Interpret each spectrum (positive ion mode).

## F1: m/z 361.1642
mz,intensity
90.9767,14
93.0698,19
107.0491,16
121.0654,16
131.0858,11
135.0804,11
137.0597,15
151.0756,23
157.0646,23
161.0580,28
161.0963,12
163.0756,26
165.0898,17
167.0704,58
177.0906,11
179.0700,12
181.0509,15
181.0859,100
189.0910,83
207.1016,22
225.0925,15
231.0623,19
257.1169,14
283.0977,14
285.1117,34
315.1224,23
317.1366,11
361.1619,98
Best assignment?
The ion at 181.0859 would be the monomer if this is a proton-bound dimer. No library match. No formula scored well. Mass differences fit C2H6O to 315.1224. Small ions: 167.0704 C9H11O3+, 151.0756 C9H11O2+, 137.0597 C8H9O2+, 135.0804 C9H11O+, 131.0858 C10H11+, 107.0491 C7H7O+, 93.0698 C7H9+. RT 3.2 min.

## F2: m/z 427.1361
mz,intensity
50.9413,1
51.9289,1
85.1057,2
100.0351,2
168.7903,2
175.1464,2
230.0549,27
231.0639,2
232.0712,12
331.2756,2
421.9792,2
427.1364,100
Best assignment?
Ion formula probably C21H24NaO8+. This scan alone may not settle the call. RT 3.2 min.

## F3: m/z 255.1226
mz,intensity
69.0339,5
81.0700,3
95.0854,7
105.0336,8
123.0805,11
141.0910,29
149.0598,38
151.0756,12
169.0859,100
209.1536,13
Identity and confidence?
Likely formula C13H18O5 ([M+H]+, ion C13H19O5+). RT 3.2 min.

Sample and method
Organism or sample type: Homo sapiens
MS platform: Q Exactive
Preparation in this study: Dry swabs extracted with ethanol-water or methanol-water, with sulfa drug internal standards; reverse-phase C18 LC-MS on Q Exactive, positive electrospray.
Sample: extract: ethanol-water (1:1); material: nasal cavity swab; clinical group: Staphylococcus aureus device infection; method: C18 reverse phase, positive ESI, Q Exactive; treatment: bacteriophage therapy with antibiotics; time: day 12
Study: Bacteriophage
